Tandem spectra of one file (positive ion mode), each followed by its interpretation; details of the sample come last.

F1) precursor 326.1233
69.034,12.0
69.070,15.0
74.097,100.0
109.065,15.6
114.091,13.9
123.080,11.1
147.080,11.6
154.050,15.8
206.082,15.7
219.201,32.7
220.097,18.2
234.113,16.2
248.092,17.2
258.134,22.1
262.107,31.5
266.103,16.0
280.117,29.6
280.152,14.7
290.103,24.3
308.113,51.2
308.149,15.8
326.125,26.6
C15H20NO7+; most likely C15H19NO7 as [M+H]+. No structure assigned. Retention 161 s.
Fragment ions: 69.034: C4H5O+; 69.070: C5H9+; 74.097: C4H12N+; 109.065: C7H9O+; 114.091: C6H12NO+; 123.080: C8H11O+; 147.080: C10H11O+; 154.050: C7H8NO3+; 206.082: C11H12NO3+; 220.097: C12H14NO3+; 234.113: C13H16NO3+ (C2H4O4 lost); 248.092: C13H14NO4+ (C2H6O3 lost); 262.107: C14H16NO4+ (CH2O2 + H2O lost); 266.103: C13H16NO5+ (C2H4O2 lost); 290.103: C15H16NO5+ (2 H2O lost); 308.113: C15H18NO6+ (H2O lost); 326.125: precursor

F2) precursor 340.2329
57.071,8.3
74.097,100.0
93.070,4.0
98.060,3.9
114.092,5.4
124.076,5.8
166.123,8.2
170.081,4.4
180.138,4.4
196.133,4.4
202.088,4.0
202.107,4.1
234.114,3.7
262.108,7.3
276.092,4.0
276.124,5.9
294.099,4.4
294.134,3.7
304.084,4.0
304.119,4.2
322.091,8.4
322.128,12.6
Fragments with one fitting formula: 124.076 C7H10NO+, 114.092 C6H12NO+, 74.097 C4H12N+. Candidate ion formulas, none certain: C15H34NO7+ 0.31. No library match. Retention 156 s.

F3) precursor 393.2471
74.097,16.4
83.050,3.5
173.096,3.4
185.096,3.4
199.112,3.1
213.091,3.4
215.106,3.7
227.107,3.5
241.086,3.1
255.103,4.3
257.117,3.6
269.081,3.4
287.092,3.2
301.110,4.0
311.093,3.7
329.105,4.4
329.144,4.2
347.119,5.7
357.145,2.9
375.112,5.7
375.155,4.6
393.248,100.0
Composition C18H34N4NaO4+; not identified further. Another ion of the same compound would help confirm this. Retention 154 s.

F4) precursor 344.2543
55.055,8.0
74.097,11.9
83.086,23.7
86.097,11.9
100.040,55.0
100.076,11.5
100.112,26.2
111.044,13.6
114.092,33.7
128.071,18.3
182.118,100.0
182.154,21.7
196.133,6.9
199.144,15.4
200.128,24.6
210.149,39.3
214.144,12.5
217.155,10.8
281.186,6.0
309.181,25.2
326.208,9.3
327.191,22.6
Tentative composition C17H34N3O4+. Retention 162 s.
Fragment ions: 55.055: C4H7+; 74.097: C4H12N+; 83.086: C6H11+; 86.097: C5H12N+; 100.040: C4H6NO2+; 100.076: C5H10NO+; 100.112: C6H14N+; 111.044: C6H7O2+; 114.092: C6H12NO+; 128.071: C6H10NO2+; 182.118: C10H16NO2+; 182.154: C11H20NO+; 196.133: C11H18NO2+; 199.144: C10H19N2O2+; 200.128: C10H18NO3+; 210.149: C12H20NO2+; 214.144: C11H20NO3+; 217.155: C10H21N2O3+; 281.186: C15H25N2O3+ (C2H9NO lost)

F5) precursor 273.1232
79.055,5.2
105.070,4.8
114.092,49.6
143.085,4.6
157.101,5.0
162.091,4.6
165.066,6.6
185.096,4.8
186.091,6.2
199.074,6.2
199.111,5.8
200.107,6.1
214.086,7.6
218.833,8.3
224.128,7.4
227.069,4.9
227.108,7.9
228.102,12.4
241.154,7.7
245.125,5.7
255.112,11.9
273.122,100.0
Losses from the precursor: CH3NO to 228.102. Candidate ion formulas, none certain: C15H17N2O3+ 0.89. If right, neutral C15H16N2O3, [M+H]+. Assuming C15H17N2O3+: fragments: 228.102 C14H14NO2+, 200.107 C13H14NO+, 185.096 C13H13O+, 165.066 C8H9N2O2+, 162.091 C10H12NO+, 157.101 C12H13+, 114.092 C6H12NO+, 105.070 C8H9+, 79.055 C6H7+. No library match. Retention 157 s.

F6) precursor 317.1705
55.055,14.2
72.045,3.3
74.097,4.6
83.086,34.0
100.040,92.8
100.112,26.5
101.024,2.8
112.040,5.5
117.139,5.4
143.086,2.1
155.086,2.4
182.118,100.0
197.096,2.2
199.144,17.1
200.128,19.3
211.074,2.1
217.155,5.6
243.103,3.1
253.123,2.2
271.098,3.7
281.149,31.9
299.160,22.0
Likely O=C(O)CCC(=O)NCCCCCCNC(=O)CCC(=O)O (C14H24N2O6, [M+H]+). Likely class: Carboxylic acids and derivatives. Retention 160 s.
Fragment ions: 55.055: C4H7+; 74.097: C4H12N+; 83.086: C6H11+; 100.040: C4H6NO2+; 100.112: C6H14N+; 112.040: C5H6NO2+; 117.139: C6H17N2+; 182.118: C10H16NO2+; 199.144: C10H19N2O2+; 200.128: C10H18NO3+ (*CCCCCCNC(=O)CCC(=O)O); 217.155: C10H21N2O3+ (*NCCCCCCNC(=O)CCC(=O)O); 299.160: C14H23N2O5+ (H2O lost)
Ranked candidates for C14H24N2O6 [M+H]+: O=C(O)CCC(=O)NCCCCCCNC(=O)CCC(=O)O 70%; something else 30%

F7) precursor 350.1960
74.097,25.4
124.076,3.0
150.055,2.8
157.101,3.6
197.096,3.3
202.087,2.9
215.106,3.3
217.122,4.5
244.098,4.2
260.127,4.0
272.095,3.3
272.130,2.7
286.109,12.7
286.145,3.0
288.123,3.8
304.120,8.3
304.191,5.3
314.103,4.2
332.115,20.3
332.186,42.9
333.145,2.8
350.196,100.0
Tentative composition C19H28NO5+. Retention 162 s.
Fragment ions: 74.097: C4H12N+; 124.076: C7H10NO+; 150.055: C8H8NO2+; 157.101: C12H13+; 202.087: C12H12NO2+; 217.122: C14H17O2+; 272.130: C16H18NO3+ (C3H10O2 lost); 286.145: C17H20NO3+ (C2H8O2 lost); 288.123: C16H18NO4+ (C3H10O lost); 304.191: C18H26NO3+ (CH2O2 lost); 332.186: C19H26NO4+ (H2O lost); 350.196: precursor

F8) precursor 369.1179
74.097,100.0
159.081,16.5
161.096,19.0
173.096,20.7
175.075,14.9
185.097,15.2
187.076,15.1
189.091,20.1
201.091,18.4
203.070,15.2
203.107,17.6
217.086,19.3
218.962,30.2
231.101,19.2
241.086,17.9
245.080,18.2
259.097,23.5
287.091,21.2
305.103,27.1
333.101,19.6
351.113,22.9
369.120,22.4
C17H21O9+; most likely C17H20O9 as [M+H]+. No structure assigned. Retention 157 s.
Fragment ions: 159.081: C11H11O+; 161.096: C11H13O+; 173.096: C12H13O+; 175.075: C11H11O2+; 185.097: C13H13O+; 187.076: C12H11O2+; 189.091: C12H13O2+; 201.091: C13H13O2+; 203.070: C12H11O3+; 203.107: C13H15O2+; 217.086: C13H13O3+; 231.101: C14H15O3+; 241.086: C15H13O3+; 259.097: C15H15O4+; 287.091: C16H15O5+ (CH6O4 lost); 305.103: C16H17O6+ (CH2O2 + H2O lost); 369.120: precursor

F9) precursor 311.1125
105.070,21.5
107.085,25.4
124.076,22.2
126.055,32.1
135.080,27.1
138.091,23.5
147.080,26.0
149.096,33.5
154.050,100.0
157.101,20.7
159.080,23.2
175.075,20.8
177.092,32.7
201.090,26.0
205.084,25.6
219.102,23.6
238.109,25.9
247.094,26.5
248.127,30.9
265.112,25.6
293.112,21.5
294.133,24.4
C15H19O7+; most likely C15H18O7 as [M+H]+. No structure assigned. Retention 162 s.
Fragment ions: 105.070: C8H9+; 107.085: C8H11+; 135.080: C9H11O+; 147.080: C10H11O+; 149.096: C10H13O+; 157.101: C12H13+; 159.080: C11H11O+; 175.075: C11H11O2+; 177.092: C11H13O2+; 219.102: C13H15O3+ (C2H4O4 lost)

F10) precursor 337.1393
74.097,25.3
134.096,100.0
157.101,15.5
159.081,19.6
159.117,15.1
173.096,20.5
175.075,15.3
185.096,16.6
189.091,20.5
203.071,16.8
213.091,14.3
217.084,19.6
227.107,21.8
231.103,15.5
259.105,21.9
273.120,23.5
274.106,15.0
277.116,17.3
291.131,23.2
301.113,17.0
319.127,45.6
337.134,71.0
Fragments with one fitting formula: 173.096 C12H13O+, 159.117 C12H15+, 159.081 C11H11O+, 157.101 C12H13+, 134.096 C9H12N+, 74.097 C4H12N+. No formula scored well. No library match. Retention 154 s.

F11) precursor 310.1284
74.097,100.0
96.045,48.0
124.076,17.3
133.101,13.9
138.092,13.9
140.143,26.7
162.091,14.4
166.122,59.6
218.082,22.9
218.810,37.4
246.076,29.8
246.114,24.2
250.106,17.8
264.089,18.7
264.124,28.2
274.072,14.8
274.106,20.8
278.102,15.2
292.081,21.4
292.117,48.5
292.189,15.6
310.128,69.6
C15H20NO6+; most likely C15H19NO6 as [M+H]+. No structure assigned. Retention 161 s.
Fragment ions: 74.097: C4H12N+; 96.045: C5H6NO+; 124.076: C7H10NO+; 133.101: C10H13+; 138.092: C8H12NO+; 162.091: C10H12NO+; 166.122: C10H16NO+; 218.082: C12H12NO3+ (C3H8O3 lost); 246.076: C13H12NO4+ (C2H8O2 lost); 246.114: C14H16NO3+ (CH2O2 + H2O lost); 264.124: C14H18NO4+ (CH2O2 lost); 310.128: precursor

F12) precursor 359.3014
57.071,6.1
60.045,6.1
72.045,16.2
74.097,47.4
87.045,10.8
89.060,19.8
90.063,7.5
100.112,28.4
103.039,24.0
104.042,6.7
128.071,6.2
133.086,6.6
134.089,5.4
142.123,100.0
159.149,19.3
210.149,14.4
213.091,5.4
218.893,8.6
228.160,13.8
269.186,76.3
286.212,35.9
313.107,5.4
Fragments with one fitting formula: 142.123 C8H16NO+, 133.086 C6H13O3+, 128.071 C6H10NO2+, 103.039 C4H7O3+, 100.112 C6H14N+, 89.060 C4H9O2+, 87.045 C4H7O2+, 74.097 C4H12N+, 72.045 C3H6NO+. Often a marker: 89.060 (polyethylene glycol unit); isomers are possible. Candidate ion formulas, none certain: C18H39N4O3+ 0.27. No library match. Retention 156 s.

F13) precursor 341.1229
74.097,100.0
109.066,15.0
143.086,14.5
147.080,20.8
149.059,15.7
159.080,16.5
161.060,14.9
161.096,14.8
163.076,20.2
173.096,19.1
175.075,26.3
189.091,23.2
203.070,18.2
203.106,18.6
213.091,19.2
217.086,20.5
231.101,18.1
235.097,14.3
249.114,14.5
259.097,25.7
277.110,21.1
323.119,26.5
Tentative composition C16H21O8+. Retention 161 s.
Fragment ions: 109.066: C7H9O+; 143.086: C11H11+; 147.080: C10H11O+; 149.059: C9H9O2+; 159.080: C11H11O+; 161.060: C10H9O2+; 161.096: C11H13O+; 163.076: C10H11O2+; 173.096: C12H13O+; 175.075: C11H11O2+; 189.091: C12H13O2+; 203.070: C12H11O3+; 213.091: C14H13O2+; 217.086: C13H13O3+; 231.101: C14H15O3+; 235.097: C13H15O4+; 259.097: C15H15O4+ (CH6O4 lost)

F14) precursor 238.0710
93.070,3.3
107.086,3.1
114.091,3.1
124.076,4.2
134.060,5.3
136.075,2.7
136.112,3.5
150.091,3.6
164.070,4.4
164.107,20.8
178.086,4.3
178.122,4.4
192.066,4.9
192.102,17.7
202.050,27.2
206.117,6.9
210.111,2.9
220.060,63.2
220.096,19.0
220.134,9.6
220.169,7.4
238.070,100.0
Tentative composition C11H12NO5+. Retention 153 s.
Fragment ions: 93.070: C7H9+; 107.086: C8H11+; 124.076: C7H10NO+; 134.060: C8H8NO+; 164.070: C9H10NO2+ (C2H2O3 lost); 192.066: C10H10NO3+ (CH2O2 lost); 202.050: C11H8NO3+ (2 H2O lost); 220.060: C11H10NO4+ (H2O lost); 238.070: precursor

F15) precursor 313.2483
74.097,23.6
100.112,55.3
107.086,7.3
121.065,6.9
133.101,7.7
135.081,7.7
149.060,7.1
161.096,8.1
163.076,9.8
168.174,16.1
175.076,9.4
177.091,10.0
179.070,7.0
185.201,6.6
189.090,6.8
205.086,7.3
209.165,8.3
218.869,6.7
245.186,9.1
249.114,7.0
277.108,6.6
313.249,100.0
C17H33N2O3+; most likely C17H32N2O3 as [M+H]+. No structure assigned. This scan alone may not settle the call. Retention 159 s.
Fragment ions: 74.097: C4H12N+; 100.112: C6H14N+; 107.086: C8H11+; 121.065: C8H9O+; 133.101: C10H13+; 135.081: C9H11O+; 149.060: C9H9O2+; 161.096: C11H13O+; 163.076: C10H11O2+; 168.174: C11H22N+; 185.201: C11H25N2+; 209.165: C12H21N2O+; 245.186: C12H25N2O3+ (C5H8 lost); 313.249: precursor
Ranked candidates for C17H32N2O3 [M+H]+: O=C(O)CCCCC(=O)NCCCCCCNC1CCCC1 (in silico) 16%; something else 84%

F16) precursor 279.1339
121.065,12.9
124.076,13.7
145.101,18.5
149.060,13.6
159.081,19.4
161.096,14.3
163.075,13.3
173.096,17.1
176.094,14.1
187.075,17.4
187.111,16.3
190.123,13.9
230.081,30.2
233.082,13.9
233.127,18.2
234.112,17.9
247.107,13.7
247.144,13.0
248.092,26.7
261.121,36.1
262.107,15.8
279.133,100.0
Tentative composition C14H19N2O4+. Retention 158 s.
Fragment ions: 121.065: C8H9O+; 124.076: C7H10NO+; 145.101: C11H13+; 149.060: C9H9O2+; 159.081: C11H11O+; 161.096: C11H13O+; 163.075: C10H11O2+; 173.096: C12H13O+; 176.094: C10H12N2O+•; 187.075: C12H11O2+ (C2H8N2O2 lost); 187.111: C13H15O+ (CH4N2O3 lost); 190.123: C12H16NO+ (C2H3NO3 lost); 230.081: C13H12NO3+ (CH7NO lost); 233.082: C13H13O4+ (CH6N2 lost); 234.112: C13H16NO3+ (CH3NO lost); 248.092: C13H14NO4+ (CH5N lost); 262.107: C14H16NO4+ (NH3 lost); 279.133: precursor

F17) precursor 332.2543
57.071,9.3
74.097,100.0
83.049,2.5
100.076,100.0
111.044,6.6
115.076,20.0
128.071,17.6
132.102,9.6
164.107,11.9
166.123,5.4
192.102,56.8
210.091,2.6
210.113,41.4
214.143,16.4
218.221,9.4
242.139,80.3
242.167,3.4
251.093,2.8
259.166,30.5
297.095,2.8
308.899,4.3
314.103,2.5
Fragments with one fitting formula: 166.123 C10H16NO+, 128.071 C6H10NO2+, 115.076 C6H11O2+, 111.044 C6H7O2+, 100.076 C5H10NO+, 74.097 C4H12N+. Candidate ion formulas, none certain: C16H34N3O4+ 0.25. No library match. Retention 163 s.

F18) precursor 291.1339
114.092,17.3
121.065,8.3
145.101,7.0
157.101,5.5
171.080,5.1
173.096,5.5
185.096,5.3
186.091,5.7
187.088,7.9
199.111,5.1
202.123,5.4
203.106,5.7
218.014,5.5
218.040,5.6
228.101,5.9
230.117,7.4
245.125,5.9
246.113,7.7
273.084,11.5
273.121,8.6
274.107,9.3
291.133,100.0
Losses from the precursor: CH3NO to 246.113. Fragments with one fitting formula: 173.096 C12H13O+, 157.101 C12H13+, 121.065 C8H9O+, 114.092 C6H12NO+. No formula scored well. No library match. Retention 154 s.

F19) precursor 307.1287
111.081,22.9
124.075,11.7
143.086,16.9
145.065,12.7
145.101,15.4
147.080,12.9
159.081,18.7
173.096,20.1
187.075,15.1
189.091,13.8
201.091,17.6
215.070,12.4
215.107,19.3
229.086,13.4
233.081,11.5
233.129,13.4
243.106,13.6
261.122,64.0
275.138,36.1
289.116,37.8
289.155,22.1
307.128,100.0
Losses from the precursor: C2H2O3 to 233.129. Fragments with one fitting formula: 145.101 C11H13+, 143.086 C11H11+, 111.081 C7H11O+. No formula scored well. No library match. Retention 157 s.

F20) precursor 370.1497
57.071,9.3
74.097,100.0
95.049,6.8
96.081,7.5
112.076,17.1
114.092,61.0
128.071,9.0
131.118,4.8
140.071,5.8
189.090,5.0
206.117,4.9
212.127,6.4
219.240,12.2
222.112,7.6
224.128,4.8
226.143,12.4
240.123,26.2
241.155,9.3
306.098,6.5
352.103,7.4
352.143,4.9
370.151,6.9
Tentative composition C17H24NO8+. Retention 161 s.
Fragment ions: 57.071: C4H9+; 74.097: C4H12N+; 95.049: C6H7O+; 96.081: C6H10N+; 112.076: C6H10NO+; 114.092: C6H12NO+; 128.071: C6H10NO2+; 140.071: C7H10NO2+; 206.117: C12H16NO2+; 222.112: C12H16NO3+; 224.128: C12H18NO3+; 226.143: C12H20NO3+; 240.123: C12H18NO4+; 306.098: C15H16NO6+ (C2H8O2 lost); 370.151: precursor

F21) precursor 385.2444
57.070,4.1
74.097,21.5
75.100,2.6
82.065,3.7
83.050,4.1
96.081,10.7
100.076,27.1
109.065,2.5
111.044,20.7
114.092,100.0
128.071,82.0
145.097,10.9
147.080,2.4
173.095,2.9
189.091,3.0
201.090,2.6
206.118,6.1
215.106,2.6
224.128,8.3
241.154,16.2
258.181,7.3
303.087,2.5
C18H33N4O5+; most likely C18H32N4O5 as [M+H]+. No structure assigned. Retention 161 s.
Fragment ions: 57.070: C4H9+; 74.097: C4H12N+; 83.050: C5H7O+; 96.081: C6H10N+; 100.076: C5H10NO+; 111.044: C6H7O2+; 114.092: C6H12NO+; 128.071: C6H10NO2+; 145.097: C6H13N2O2+; 206.118: C12H16NO2+; 224.128: C12H18NO3+; 241.154: C12H21N2O3+; 258.181: C12H24N3O3+

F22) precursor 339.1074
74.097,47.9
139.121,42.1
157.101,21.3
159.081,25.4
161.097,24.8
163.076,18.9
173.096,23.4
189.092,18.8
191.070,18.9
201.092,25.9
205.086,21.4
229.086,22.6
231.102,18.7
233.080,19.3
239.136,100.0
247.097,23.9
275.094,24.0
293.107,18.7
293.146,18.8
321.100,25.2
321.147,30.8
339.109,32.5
C16H19O8+; most likely C16H18O8 as [M+H]+. No structure assigned. Retention 161 s.
Fragment ions: 157.101: C12H13+; 159.081: C11H11O+; 161.097: C11H13O+; 163.076: C10H11O2+; 173.096: C12H13O+; 189.092: C12H13O2+; 191.070: C11H11O3+; 201.092: C13H13O2+; 205.086: C12H13O3+; 229.086: C14H13O3+; 231.102: C14H15O3+; 247.097: C14H15O4+ (C2H4O4 lost); 339.109: precursor

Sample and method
Source given for the study: environmental samples
MS platform: Q Exactive
Method: LC-MS/MS positive mode, Q Exactive
Material: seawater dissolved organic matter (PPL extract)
Setting: shipboard incubation experiment
Dataset: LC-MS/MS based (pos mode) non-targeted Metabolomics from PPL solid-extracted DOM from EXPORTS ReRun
